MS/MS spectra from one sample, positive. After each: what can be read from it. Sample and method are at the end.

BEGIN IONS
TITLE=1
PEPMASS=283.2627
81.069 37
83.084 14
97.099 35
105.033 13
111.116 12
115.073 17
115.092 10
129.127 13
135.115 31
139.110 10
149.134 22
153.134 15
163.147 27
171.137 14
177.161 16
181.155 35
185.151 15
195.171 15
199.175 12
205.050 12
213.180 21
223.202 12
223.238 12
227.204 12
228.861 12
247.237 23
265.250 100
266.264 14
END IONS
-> Ion formula C18H35O2+; adduct and structure open. Elutes at 10.6 min.

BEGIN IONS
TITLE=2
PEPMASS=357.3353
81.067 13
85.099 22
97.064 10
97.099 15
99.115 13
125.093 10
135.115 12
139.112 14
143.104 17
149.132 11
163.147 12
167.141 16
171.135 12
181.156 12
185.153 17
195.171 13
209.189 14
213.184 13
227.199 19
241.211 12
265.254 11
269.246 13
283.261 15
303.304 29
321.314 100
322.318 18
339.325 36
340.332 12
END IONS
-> Ion formula C22H45O3+; adduct and structure open. This ion alone may not settle the call. Elutes at 10.5 min.

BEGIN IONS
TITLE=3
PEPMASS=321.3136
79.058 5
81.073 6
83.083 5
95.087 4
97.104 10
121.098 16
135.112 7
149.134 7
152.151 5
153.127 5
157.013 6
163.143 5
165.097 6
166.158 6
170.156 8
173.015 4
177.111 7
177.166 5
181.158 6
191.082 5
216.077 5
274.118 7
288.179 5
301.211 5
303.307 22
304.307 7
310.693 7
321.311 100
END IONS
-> Fragments with one fitting formula: 153.127 C10H17O+. No formula scored well. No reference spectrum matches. Elutes at 10.5 min.

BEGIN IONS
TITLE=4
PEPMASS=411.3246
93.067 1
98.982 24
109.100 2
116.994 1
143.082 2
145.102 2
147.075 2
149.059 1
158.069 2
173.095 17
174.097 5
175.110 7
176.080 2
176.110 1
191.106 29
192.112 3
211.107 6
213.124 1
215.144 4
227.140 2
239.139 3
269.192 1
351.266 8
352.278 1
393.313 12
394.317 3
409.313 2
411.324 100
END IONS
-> Ion formula C28H43O2+; adduct and structure open. A better scan would help confirm this. Elutes at 10.6 min.

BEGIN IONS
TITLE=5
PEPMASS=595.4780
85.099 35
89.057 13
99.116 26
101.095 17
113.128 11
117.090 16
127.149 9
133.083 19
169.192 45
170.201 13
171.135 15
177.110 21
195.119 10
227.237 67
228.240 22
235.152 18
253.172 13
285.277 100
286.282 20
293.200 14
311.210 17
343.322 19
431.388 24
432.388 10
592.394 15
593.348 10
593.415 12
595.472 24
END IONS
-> Fragments with one fitting formula: 117.090 C6H13O2+, 99.116 C7H15+. No formula scored well. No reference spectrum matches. Elutes at 10.7 min.

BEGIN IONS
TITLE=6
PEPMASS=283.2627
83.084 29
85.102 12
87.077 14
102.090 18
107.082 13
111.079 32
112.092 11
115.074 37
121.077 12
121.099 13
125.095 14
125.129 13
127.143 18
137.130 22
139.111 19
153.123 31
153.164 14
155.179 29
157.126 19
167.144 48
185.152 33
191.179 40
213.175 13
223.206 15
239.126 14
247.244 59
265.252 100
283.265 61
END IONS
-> Fragments with one fitting formula: 139.111 C9H15O+, 125.095 C8H13O+. No formula scored well. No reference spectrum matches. Elutes at 10.6 min.

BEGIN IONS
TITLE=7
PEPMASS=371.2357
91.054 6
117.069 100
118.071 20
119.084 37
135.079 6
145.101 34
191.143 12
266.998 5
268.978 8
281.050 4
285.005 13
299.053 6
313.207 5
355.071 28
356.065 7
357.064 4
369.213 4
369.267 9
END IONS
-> Fragments with one fitting formula: 117.069 C9H9+, 91.054 C7H7+. No formula scored well. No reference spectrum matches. Elutes at 10.5 min.

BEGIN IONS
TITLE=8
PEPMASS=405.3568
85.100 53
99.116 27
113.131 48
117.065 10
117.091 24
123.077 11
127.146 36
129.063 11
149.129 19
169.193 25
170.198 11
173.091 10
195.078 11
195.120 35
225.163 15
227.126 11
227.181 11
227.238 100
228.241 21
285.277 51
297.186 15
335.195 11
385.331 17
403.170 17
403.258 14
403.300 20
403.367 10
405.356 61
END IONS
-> Tentative composition C23H49O5+. A better scan would help confirm this. Elutes at 10.5 min.

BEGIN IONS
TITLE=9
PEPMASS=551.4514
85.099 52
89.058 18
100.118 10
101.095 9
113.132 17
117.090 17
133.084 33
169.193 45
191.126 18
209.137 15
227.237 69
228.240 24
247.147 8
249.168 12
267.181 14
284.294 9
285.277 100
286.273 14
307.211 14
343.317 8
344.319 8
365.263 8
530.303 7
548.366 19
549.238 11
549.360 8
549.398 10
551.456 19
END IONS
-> [M+H]+ of C30H62O8; a weak lead is CCCCCCCCCCCCOCC(C)OCC(C)OCC(C)OCC(C)OCCOCCOCCO or something close to it. Elutes at 10.7 min.

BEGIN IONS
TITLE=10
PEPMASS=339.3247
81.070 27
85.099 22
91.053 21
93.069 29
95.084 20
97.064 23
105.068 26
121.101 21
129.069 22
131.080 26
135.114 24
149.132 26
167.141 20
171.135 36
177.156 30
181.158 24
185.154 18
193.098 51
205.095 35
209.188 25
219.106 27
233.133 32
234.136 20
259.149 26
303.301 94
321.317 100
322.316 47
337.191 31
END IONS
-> Ion formula C22H43O2+; adduct and structure open. Elutes at 10.5 min.

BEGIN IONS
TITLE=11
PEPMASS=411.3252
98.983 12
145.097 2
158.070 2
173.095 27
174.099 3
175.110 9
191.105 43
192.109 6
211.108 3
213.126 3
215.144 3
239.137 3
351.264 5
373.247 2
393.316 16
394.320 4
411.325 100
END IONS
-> Ion formula C28H43O2+; adduct and structure open. A better scan would help confirm this. Elutes at 10.6 min.
Annotated peaks: 173.095: C12H13O+; 175.110: C12H15O+; 191.105: C12H15O2+; 213.126: C15H17O+; 411.325: C28H43O2+ precursor
Candidates for C28H44O3 [M+H-H2O]+, with the chance of each: 0.30 Ergosterol peroxide, CC(C)C(C)C=CC(C)C1CCC2C1(C)CCC1C23C=CC2(CC(O)CCC12C)OO3; 0.04 3beta,5alpha-dihydroxyergosta-7,22-dien-6-one, CC(C)C(C)C=CC(C)C1CCC2C3=CC(=O)C4(O)CC(O)CCC4(C)C3CCC21C; 0.66 something else

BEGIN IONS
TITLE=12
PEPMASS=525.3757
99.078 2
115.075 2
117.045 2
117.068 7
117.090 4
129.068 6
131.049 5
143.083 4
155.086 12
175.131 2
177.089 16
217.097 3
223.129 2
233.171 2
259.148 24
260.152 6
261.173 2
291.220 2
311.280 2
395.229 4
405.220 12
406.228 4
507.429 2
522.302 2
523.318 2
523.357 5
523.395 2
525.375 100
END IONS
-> Fragments with one fitting formula: 129.068 C10H9+, 117.068 C9H9+, 117.045 C7H5N2+, 115.075 C6H11O2+. No formula scored well. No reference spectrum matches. Elutes at 10.6 min.

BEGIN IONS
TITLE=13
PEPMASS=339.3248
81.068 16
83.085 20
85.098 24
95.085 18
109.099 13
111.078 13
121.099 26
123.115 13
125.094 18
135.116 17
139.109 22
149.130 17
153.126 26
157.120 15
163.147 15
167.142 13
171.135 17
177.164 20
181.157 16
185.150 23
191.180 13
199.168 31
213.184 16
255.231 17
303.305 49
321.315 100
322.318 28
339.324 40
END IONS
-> C22H43O2+; most likely C22H42O2 as [M+H]+. No structure assigned. Elutes at 10.5 min.

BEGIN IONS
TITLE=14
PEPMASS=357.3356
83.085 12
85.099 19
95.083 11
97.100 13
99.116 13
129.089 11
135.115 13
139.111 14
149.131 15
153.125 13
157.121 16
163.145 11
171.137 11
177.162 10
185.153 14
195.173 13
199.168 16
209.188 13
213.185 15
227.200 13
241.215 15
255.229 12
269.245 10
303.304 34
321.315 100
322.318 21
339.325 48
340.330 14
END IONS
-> C22H45O3+; most likely C22H44O3 as [M+H]+. No structure assigned. Elutes at 10.5 min.

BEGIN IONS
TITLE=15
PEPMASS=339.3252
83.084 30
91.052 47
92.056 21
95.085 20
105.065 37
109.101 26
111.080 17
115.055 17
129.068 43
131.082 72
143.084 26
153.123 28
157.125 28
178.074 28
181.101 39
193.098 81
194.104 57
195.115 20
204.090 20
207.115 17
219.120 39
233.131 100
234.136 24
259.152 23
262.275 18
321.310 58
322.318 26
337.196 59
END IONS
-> Tentative composition C22H43O2+. Much of the strong signal is not assigned to this ion. Elutes at 10.5 min.

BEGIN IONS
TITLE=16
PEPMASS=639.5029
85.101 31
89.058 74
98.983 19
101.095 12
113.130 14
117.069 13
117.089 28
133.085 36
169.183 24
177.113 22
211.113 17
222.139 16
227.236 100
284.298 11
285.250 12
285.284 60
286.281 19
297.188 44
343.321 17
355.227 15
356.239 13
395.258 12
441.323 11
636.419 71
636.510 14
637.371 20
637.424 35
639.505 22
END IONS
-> Tentative composition C34H71O10+. Elutes at 10.7 min.

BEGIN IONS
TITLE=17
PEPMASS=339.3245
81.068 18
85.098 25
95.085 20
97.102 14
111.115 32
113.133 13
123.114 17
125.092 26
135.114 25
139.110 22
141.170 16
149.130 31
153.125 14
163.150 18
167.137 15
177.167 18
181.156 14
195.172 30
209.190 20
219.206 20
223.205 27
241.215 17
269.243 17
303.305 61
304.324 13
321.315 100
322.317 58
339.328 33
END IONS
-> Ion formula C22H43O2+; adduct and structure open. Much of the strong signal is not assigned to this ion. Elutes at 10.5 min.

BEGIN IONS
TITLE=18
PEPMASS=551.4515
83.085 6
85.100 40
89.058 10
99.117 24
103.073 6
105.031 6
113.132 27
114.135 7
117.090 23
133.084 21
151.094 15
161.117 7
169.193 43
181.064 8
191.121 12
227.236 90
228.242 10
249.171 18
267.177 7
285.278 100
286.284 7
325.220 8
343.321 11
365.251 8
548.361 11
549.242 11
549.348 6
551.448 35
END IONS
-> Ion formula C30H63O8+; adduct and structure open. Class: Organooxygen compounds. Elutes at 10.7 min.
Annotated peaks: 83.085: C6H11+; 85.100: C6H13+; 99.117: C7H15+; 113.132: C8H17+; 117.090: C6H13O2+; 169.193: C12H25+; 227.236: C15H31O+; 267.177: C12H27O6+; 325.220: C15H33O7+; 365.251: C18H37O7+; 551.448: C30H63O8+ precursor

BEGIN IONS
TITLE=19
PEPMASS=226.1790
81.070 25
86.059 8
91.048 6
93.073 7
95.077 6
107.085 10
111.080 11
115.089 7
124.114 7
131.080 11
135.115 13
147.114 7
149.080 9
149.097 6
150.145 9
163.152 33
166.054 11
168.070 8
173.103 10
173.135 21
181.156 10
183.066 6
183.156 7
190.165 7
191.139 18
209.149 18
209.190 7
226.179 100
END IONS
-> Tentative composition C13H24NO2+. Elutes at 10.5 min.

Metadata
Study organism: Sediment community
Instrument: maXis
Study design: Standards and controls accompanying a study of the metabolome of Belizean sediment. The runs include pure compound standards, a resin blank and sediment extracts made with different solvents.
Method: maXis
Extract: ethyl acetate
Material: sediment extract
Study: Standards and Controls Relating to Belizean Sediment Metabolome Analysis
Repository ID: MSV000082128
